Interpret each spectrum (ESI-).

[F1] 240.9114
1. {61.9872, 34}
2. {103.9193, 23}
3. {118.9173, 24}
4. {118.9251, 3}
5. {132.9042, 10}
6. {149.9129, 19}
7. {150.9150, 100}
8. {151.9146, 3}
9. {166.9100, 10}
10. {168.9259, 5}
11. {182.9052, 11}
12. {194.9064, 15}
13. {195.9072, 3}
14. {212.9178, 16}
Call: Reads as inorganic or metal-containing ion. RT 7.6 min. Energy setting: 30.

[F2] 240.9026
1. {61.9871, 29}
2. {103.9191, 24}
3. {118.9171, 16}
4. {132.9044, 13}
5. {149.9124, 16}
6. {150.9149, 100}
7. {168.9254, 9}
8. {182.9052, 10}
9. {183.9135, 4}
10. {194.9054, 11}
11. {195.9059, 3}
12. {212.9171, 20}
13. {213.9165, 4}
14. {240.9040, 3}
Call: Reads as inorganic or metal-containing ion. The spectrum may be mixed. RT 7.5 min. Energy setting: 30.

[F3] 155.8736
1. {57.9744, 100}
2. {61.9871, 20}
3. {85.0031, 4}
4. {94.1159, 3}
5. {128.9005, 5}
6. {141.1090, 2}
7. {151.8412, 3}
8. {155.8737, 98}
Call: Reads as inorganic or metal-containing ion. RT 7.5 min. Energy setting: 30.

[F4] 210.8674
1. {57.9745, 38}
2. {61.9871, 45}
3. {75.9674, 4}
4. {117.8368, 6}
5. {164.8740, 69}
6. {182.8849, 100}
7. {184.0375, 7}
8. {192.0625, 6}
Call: Reads as inorganic or metal-containing ion. RT 7.5 min. Energy setting: 30.

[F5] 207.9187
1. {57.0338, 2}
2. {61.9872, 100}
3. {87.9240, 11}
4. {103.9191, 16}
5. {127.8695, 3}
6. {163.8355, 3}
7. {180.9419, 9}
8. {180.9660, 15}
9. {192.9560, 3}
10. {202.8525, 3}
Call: Reads as inorganic or metal-containing ion. RT 7.5 min. Energy setting: 30.

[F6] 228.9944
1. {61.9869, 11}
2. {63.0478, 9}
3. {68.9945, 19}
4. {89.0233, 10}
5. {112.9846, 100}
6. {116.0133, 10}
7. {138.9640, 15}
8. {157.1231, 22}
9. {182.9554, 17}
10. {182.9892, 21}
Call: Composition C4H3F6O4-; not identified further. RT 7.5 min. Energy setting: 30.

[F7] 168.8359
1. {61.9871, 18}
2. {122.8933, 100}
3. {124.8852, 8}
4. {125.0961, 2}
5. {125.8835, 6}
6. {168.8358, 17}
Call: Reads as inorganic or metal-containing ion. The spectrum may be mixed. RT 7.5 min. Energy setting: 30.

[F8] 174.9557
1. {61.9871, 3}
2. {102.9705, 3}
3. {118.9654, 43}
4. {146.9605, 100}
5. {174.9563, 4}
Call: Reads as inorganic or metal-containing ion. RT 7.5 min. Energy setting: 30.

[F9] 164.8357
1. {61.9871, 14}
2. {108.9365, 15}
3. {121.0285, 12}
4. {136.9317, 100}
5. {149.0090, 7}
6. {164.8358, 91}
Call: Reads as inorganic or metal-containing ion. The spectrum may be mixed. RT 7.5 min. Energy setting: 30.

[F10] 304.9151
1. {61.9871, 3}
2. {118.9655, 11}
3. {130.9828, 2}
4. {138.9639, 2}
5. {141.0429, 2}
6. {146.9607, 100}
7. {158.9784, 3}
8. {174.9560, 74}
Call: Reads as inorganic or metal-containing ion. RT 7.5 min. Energy setting: 30.

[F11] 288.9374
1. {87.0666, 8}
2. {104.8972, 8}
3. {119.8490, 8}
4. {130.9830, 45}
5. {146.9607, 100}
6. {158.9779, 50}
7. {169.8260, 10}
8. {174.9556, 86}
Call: Reads as inorganic or metal-containing ion. RT 7.5 min. Energy setting: 30.

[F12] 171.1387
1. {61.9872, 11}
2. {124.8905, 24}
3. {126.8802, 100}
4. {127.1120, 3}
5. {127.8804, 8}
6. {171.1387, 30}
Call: Composition C10H19O2-; not identified further. Some main peaks are unassigned, so the spectrum may be mixed. The spectrum may be mixed. RT 7.5 min. Energy setting: 30.

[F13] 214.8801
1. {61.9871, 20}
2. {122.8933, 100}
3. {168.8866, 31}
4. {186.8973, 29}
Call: Reads as inorganic or metal-containing ion. RT 7.5 min. Energy setting: 30.

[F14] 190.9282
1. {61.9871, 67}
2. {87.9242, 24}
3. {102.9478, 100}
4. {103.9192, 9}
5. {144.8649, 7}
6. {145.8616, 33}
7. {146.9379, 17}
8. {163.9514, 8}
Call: Reads as inorganic or metal-containing ion. RT 7.6 min. Energy setting: 30.

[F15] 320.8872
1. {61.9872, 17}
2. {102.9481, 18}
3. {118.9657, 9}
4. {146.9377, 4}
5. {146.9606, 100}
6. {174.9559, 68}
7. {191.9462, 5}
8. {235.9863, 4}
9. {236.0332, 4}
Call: Reads as inorganic or metal-containing ion. RT 7.6 min. Energy setting: 30.

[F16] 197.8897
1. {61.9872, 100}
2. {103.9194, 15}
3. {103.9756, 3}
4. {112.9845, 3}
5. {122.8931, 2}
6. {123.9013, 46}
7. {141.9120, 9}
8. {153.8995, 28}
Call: Reads as inorganic or metal-containing ion. RT 7.5 min. Energy setting: 30.

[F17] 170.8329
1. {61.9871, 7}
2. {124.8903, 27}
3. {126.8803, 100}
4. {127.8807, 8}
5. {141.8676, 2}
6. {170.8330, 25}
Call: Reads as inorganic or metal-containing ion. The spectrum may be mixed. RT 7.5 min. Energy setting: 30.

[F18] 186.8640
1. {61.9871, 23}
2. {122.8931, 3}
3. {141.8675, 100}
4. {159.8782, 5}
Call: Reads as inorganic or metal-containing ion. RT 7.5 min. Energy setting: 30.

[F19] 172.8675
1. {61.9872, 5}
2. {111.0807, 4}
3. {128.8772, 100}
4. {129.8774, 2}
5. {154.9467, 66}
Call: Reads as inorganic or metal-containing ion. This scan alone may not settle the call. The spectrum may be mixed. RT 7.5 min. Energy setting: 30.

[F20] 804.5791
1. {80.9957, 6}
2. {107.8470, 7}
3. {255.2336, 100} [C16H31O2-]
4. {281.2497, 100} [C18H33O2-]
5. {289.0721, 10} [C15H13O6-]
6. {352.1261, 9}
7. {432.1311, 14}
8. {564.3876, 12}
9. {659.4575, 9}
10. {661.0184, 12}
Call: A weak lead: PC 34:1, C42H82NO8P, [M+HCOO]-. RT 7.5 min. Energy setting: 30.

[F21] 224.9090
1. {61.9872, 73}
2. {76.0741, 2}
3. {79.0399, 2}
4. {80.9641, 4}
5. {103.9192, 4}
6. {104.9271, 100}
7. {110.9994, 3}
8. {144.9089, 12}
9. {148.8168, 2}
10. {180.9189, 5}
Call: Reads as inorganic or metal-containing ion. RT 7.5 min. Energy setting: 30.

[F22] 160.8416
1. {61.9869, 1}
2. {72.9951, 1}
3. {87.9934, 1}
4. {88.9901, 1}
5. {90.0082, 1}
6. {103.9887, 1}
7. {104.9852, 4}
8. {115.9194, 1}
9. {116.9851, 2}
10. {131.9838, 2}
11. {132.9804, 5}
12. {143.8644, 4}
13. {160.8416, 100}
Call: Reads as inorganic or metal-containing ion. RT 7.5 min. Energy setting: 30.

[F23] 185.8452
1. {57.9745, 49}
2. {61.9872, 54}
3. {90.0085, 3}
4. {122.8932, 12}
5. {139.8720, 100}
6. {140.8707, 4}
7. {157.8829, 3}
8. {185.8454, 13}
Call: Reads as inorganic or metal-containing ion. The spectrum may be mixed. RT 7.5 min. Energy setting: 30.

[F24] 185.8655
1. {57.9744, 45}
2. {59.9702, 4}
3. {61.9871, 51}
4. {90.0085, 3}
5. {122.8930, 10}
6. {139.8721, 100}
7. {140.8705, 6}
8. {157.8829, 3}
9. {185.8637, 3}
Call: Reads as inorganic or metal-containing ion. RT 7.6 min. Energy setting: 30.

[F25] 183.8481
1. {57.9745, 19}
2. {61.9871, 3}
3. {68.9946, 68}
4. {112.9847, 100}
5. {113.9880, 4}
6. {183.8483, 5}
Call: Reads as inorganic or metal-containing ion. RT 7.5 min. Energy setting: 30.

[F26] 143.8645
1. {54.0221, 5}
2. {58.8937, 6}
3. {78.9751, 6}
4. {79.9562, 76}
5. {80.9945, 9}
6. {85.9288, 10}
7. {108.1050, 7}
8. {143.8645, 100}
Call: Reads as inorganic or metal-containing ion. This scan alone may not settle the call. RT 7.5 min. Energy setting: 30.

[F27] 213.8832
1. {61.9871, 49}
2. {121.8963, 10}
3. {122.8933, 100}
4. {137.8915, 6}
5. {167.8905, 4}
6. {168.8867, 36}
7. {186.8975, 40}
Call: Reads as inorganic or metal-containing ion. RT 7.5 min. Energy setting: 30.

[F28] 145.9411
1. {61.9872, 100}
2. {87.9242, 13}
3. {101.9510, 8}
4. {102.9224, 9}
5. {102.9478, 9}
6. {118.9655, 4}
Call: Reads as inorganic or metal-containing ion. The spectrum may be mixed. RT 7.5 min. Energy setting: 30.

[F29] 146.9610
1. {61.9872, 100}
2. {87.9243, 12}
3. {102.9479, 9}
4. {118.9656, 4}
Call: Reads as inorganic or metal-containing ion. The spectrum may be mixed. RT 7.5 min. Energy setting: 30.

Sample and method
Source: Homo sapiens
Acquired on: Thermo Q Exactive Orbitrap
Sample: treatment: normoxia (control); time: 24 h; material: cultured cells; method: negative mode, reversed phase; strain: 5637 bladder cancer cell line; chromatography: Reversed phase; Acquity UPLC HSS T3 (150 x 2.1mm,1.8um)
Title: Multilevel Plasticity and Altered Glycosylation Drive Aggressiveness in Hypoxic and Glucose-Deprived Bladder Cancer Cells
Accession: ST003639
